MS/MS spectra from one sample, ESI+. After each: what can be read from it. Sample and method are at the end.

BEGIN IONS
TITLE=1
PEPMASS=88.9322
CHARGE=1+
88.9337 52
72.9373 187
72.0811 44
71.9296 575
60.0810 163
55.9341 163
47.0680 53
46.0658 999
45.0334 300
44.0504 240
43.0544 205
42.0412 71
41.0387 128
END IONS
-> Reads as iron adduct ion (FeHO2+). Confidence 0.97.

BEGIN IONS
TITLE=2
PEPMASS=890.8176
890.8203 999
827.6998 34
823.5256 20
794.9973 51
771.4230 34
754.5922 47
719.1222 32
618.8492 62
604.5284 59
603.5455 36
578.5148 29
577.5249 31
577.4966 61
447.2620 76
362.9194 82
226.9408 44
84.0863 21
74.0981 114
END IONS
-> Fragments: 604.5284 C38H70NO4+, 578.5148 C36H68NO4+. Tentative composition C56H108NO6+.

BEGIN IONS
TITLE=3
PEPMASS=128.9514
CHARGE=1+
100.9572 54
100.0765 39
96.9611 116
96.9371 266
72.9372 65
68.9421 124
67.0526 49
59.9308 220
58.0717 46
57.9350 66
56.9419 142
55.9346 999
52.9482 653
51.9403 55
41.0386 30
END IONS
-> Likely inorganic or metal-containing ion. Confidence 0.80.

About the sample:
Organism: Homo sapiens
Acquired on: 6545 Q-TOF LC/MS
Data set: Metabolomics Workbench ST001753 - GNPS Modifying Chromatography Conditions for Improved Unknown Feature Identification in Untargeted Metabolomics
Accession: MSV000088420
